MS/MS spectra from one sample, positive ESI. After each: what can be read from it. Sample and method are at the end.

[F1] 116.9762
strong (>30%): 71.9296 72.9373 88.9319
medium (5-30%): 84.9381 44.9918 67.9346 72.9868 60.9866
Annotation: Likely inorganic or metal-containing ion. Observed at 14.7 min.

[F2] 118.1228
strong (>30%): 59.0734 58.0657 [C3H8N+] 44.0501 [C2H6N+] 72.0807 [C4H10N+]
medium (5-30%): 100.1122 [C6H14N+] 45.0342 [C2H5O+] 74.0966 [C4H12N+] 118.1217 [C6H16NO+ precursor] 72.9372
weak (<5%): 71.9294
Annotation: [M+H]+ of C6H15NO, probably N,N-Diethylethanolamine, CCN(CC)CCO. Likely class: Organonitrogen compounds. Observed at 14.7 min.
Ranked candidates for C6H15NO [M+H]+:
- N,N-Diethylethanolamine, CCN(CC)CCO (0.80)
- not listed (0.20)

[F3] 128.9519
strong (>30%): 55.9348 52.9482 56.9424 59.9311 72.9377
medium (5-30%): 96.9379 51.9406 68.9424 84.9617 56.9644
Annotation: Likely inorganic or metal-containing ion. Observed at 14.8 min.

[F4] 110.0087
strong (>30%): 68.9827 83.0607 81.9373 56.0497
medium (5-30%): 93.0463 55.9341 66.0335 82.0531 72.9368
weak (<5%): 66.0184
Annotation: Likely inorganic or metal-containing ion. A better scan would help confirm this. Observed at 14.8 min.

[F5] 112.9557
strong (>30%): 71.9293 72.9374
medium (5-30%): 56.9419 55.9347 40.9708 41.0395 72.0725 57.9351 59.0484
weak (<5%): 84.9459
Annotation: Likely inorganic or metal-containing ion. Observed at 14.9 min.

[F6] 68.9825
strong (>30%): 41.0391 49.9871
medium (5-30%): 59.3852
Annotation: Likely inorganic or metal-containing ion. A better scan would help confirm this. Observed at 14.9 min.

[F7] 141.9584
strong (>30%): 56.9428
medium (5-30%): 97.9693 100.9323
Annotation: Likely inorganic or metal-containing ion. Observed at 14.9 min.

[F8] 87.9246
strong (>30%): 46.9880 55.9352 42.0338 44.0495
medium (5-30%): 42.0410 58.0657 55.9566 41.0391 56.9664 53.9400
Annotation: Likely inorganic or metal-containing ion. Observed at 15.0 min.

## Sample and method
Source: Homo sapiens
Instrument: 6545 Q-TOF LC/MS
Dataset: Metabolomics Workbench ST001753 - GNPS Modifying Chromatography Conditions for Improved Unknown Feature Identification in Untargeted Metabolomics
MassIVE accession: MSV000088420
